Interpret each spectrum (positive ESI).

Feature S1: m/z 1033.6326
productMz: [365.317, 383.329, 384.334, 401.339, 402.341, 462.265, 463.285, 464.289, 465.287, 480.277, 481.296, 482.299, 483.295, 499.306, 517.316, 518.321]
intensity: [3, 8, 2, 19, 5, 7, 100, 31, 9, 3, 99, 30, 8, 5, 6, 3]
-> Ion formula probably C54H97O14S2+. Class: Steroids and steroid derivatives. Confidence 0.83. It comes off at 5.4 min.
Assigned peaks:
m/z 383.329 C27H43O+
m/z 401.339 C27H45O2+

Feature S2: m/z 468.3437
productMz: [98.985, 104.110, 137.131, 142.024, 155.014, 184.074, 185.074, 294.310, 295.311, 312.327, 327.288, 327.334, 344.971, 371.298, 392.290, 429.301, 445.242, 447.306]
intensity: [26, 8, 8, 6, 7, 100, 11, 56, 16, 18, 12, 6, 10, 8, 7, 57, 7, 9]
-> Ion formula probably C23H51NO6P+. Confidence 0.52. It comes off at 6.5 min.
Assigned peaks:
m/z 98.985 H4O4P+
m/z 137.131 C10H17+
m/z 312.327 C20H42NO+
m/z 327.288 C20H39O3+
m/z 392.290 C20H43NO4P+

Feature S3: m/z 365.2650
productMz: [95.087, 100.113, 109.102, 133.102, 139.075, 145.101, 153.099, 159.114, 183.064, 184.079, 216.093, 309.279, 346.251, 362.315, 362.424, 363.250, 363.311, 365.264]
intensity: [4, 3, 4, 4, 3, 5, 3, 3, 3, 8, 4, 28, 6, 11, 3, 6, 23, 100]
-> By mass alone: 145.101 C11H13+, 133.102 C10H13+, 109.102 C8H13+, 100.113 C6H14N+. No formula scored well. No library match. It comes off at 6.3 min.

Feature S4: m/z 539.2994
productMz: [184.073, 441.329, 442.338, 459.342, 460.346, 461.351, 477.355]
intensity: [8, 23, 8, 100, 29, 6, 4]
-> Likely formula C27H48O7S ([M+Na]+, ion C27H48NaO7S+). Class: Steroids and steroid derivatives. Confidence 0.86. It comes off at 5.4 min.
Assigned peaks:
m/z 441.329 C27H46NaO3+
m/z 459.342 C27H48NaO4+

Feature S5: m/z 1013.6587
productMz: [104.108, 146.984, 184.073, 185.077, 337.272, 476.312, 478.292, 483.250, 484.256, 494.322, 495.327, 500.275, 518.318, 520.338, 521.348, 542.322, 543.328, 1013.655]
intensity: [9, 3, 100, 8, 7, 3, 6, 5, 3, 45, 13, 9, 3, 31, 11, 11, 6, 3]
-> Tentatively the lipid LPC 16:0 (C24H50NO7P, [2M+Na]+). Another ion of the same compound would help confirm this. Confidence 0.65. It comes off at 5.7 min.

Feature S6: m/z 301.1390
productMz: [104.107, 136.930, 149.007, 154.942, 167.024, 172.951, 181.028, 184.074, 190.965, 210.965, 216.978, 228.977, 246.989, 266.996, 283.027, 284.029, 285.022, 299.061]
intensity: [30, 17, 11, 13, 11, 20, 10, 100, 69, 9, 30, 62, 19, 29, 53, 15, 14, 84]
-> Likely calcium adduct ion: CaC10H26N2O4Na+. Confidence 0.57. It comes off at 6.4 min.

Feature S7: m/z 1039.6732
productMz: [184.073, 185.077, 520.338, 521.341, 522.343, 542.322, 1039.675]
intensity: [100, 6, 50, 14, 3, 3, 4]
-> Ion formula probably C52H101N2O14P2+. Class: Glycerophospholipids. Confidence 0.78. It comes off at 5.7 min.
Assigned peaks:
m/z 184.073 C5H15NO4P+
m/z 1039.675 C52H101N2O14P2+ (precursor)

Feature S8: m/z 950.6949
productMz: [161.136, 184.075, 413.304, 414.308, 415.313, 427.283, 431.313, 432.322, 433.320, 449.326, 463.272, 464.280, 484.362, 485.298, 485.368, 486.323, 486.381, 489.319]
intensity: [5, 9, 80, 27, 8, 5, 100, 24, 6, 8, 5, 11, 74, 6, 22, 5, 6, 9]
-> Ion formula probably C54H96NO12+. Another ion of the same compound would help confirm this. Confidence 0.62. It comes off at 5.2 min.
Assigned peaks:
m/z 184.075 C12H10NO+
m/z 413.304 C27H41O3+
m/z 427.283 C27H39O4+
m/z 431.313 C27H43O4+
m/z 449.326 C27H45O5+
m/z 484.362 C27H50NO6+
m/z 486.381 C27H52NO6+
m/z 489.319 C29H45O6+

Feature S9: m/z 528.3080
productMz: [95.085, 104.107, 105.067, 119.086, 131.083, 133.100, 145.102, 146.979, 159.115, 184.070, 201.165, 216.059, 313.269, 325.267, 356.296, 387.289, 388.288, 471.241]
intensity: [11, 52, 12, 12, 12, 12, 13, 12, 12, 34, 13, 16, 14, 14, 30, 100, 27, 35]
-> Ion formula probably C27H47NO7P+. Class: Glycerophospholipids. Confidence 0.78. It comes off at 5.9 min.
Assigned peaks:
m/z 95.085 C7H11+
m/z 104.107 C5H14NO+
m/z 119.086 C9H11+
m/z 133.100 C10H13+
m/z 145.102 C11H13+
m/z 159.115 C12H15+
m/z 356.296 C24H38NO+
m/z 387.289 C25H39O3+

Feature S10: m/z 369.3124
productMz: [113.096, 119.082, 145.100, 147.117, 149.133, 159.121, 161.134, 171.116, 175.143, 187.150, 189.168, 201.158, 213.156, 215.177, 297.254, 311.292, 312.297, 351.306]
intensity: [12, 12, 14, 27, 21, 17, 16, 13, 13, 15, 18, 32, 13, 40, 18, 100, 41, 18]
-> Ion formula probably C26H41O+. Much of the strong signal is not assigned to this ion. It comes off at 6.6 min.

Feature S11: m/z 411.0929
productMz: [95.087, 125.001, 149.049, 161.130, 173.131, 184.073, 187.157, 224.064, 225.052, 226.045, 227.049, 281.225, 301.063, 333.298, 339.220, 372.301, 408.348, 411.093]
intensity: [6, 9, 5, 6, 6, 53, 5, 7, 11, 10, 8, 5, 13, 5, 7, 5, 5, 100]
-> By mass alone: 95.087 C7H11+. No formula scored well. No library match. It comes off at 6.5 min.

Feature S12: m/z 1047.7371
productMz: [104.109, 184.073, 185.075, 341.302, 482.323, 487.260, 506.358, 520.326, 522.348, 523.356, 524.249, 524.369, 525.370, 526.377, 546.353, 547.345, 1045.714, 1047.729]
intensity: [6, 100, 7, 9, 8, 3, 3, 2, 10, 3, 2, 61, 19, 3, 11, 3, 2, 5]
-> Ion formula probably C52H109N2O14P2+. Class: Glycerophospholipids. Confidence 0.80. It comes off at 6.4 min.
Assigned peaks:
m/z 184.073 C5H15NO4P+
m/z 341.302 C21H41O3+
m/z 1047.729 C52H109N2O14P2+ (precursor)

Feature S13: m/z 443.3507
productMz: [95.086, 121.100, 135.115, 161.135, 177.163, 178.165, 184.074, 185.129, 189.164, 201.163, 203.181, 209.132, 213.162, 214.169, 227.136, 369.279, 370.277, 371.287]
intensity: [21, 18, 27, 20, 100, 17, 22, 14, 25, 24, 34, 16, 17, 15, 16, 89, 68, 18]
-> Ion formula probably C29H47O3+. It comes off at 5.6 min.

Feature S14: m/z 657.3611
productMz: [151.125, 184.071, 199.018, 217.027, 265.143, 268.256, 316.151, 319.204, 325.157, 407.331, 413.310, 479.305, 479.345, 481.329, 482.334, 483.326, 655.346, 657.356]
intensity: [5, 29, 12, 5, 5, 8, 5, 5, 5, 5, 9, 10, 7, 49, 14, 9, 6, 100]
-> Precursor loses C6H8O6 to 481.329. No formula scored well. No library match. It comes off at 5.2 min.

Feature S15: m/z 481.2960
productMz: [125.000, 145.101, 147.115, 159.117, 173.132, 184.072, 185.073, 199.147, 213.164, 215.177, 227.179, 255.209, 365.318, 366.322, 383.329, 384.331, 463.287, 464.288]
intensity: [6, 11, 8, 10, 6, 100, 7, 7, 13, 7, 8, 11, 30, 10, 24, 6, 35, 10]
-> Precursor loses H2O to 463.287. By mass alone: 173.132 C13H17+, 159.117 C12H15+, 145.101 C11H13+. No formula scored well. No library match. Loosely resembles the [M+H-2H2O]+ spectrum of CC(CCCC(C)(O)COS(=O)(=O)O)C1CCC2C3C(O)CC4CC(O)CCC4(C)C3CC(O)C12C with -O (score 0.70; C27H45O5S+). It comes off at 5.4 min.

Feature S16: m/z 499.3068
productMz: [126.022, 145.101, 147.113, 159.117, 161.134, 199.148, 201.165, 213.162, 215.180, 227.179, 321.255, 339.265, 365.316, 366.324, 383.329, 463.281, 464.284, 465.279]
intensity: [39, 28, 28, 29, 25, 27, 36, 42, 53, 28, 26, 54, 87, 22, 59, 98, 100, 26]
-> Ion formula probably C27H47O6S+. It comes off at 5.4 min.

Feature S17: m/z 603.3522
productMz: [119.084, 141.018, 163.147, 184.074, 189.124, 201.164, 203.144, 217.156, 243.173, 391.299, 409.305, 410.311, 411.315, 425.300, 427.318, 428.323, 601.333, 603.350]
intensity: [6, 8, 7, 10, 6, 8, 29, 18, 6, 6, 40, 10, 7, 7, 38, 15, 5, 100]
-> Precursor loses C6H8O6 to 427.318. No formula scored well. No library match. It comes off at 5.3 min.

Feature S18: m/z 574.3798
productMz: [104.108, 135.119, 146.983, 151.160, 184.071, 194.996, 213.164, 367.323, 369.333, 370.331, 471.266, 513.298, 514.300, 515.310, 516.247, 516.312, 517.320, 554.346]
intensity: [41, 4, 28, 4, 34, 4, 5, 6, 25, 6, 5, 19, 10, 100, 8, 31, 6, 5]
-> Likely formula C28H58NO7P ([M+Na]+, ion C28H58NNaO7P+). Class: Glycerophospholipids. Confidence 0.92. It comes off at 6.6 min.
Assigned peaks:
m/z 104.108 C5H14NO+
m/z 146.983 C4H4O4P+
m/z 213.164 C16H21+
m/z 369.333 C23H45O3+
m/z 370.331 C22H44NO3+
m/z 515.310 C25H49NaO7P+

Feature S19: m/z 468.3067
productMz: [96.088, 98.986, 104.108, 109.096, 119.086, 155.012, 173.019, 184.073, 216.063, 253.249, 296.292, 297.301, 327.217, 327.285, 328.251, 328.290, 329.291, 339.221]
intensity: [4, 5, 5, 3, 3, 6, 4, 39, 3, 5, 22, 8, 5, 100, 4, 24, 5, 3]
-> The ion is C22H47NO7P+. It comes off at 6.1 min.

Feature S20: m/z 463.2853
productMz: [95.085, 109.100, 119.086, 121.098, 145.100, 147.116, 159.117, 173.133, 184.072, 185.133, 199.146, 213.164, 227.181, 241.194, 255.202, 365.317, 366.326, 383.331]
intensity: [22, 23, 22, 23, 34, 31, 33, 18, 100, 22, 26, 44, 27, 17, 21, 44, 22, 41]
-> Precursor loses SO3 to 383.331. By mass alone: 173.133 C13H17+, 159.117 C12H15+, 147.116 C11H15+, 119.086 C9H11+, 95.085 C7H11+. No formula scored well. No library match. It comes off at 5.4 min.

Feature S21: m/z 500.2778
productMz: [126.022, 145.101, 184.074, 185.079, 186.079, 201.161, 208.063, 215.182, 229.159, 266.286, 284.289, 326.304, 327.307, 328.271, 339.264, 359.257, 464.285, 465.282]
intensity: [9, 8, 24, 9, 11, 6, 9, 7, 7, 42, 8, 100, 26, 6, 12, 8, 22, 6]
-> The ion is C25H43NO7P+. A better scan would help confirm this. Confidence 0.96. It comes off at 5.5 min.
Assigned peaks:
m/z 145.101 C11H13+
m/z 229.159 C16H21O+
m/z 266.286 C18H36N+
m/z 326.304 C20H40NO2+
m/z 359.257 C23H35O3+

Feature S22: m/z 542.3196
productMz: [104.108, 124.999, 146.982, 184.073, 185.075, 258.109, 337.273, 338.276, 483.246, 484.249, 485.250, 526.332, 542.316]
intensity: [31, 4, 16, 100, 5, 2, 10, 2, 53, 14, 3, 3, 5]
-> Ion formula probably C26H50NNaO7P+. Class: Glycerophospholipids. Confidence 0.87. It comes off at 5.8 min.
Assigned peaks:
m/z 104.108 C5H14NO+
m/z 146.982 C2H5NaO4P+
m/z 483.246 C23H41NaO7P+
m/z 542.316 C26H50NNaO7P+ (precursor)

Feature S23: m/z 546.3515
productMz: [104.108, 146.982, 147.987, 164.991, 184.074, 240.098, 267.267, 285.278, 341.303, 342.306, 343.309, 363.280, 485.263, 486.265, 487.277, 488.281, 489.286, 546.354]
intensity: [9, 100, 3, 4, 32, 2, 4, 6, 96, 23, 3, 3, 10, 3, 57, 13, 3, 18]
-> Probably LPC 18:0, C26H54NO7P, as [M+Na]+. Confidence 0.78. It comes off at 6.3 min.
Assigned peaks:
m/z 104.108 C5H14NO+
m/z 146.982 C2H5NaO4P+
m/z 285.278 C18H37O2+
m/z 341.303 C21H41O3+
m/z 487.277 C23H45NaO7P+
m/z 546.354 C26H54NNaO7P+ (precursor)

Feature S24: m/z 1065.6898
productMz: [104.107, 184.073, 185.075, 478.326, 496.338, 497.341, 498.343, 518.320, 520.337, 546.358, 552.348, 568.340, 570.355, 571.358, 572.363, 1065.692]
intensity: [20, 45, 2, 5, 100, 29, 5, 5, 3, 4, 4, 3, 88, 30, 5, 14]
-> Ion formula probably C52H104N2NaO14P2+. A better scan would help confirm this. Confidence 0.84. It comes off at 5.9 min.
Assigned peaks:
m/z 104.107 C5H14NO+
m/z 1065.692 C52H104N2NaO14P2+ (precursor)

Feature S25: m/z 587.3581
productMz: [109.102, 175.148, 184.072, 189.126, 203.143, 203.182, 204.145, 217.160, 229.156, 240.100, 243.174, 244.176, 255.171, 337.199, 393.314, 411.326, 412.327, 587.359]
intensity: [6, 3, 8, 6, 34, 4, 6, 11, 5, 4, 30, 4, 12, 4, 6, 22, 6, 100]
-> Ion formula probably C34H51O8+. Confidence 0.69. It comes off at 5.7 min.
Assigned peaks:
m/z 109.102 C8H13+
m/z 175.148 C13H19+
m/z 189.126 C13H17O+
m/z 203.143 C14H19O+
m/z 243.174 C17H23O+
m/z 337.199 C19H29O5+
m/z 393.314 C28H41O+
m/z 411.326 C28H43O2+
m/z 587.359 C34H51O8+ (precursor)

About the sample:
Source given for the study: animalia
Acquired on: maXis
Preparation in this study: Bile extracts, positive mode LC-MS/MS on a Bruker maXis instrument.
Method: positive mode LC-MS/MS, maXis
Material: bile
Data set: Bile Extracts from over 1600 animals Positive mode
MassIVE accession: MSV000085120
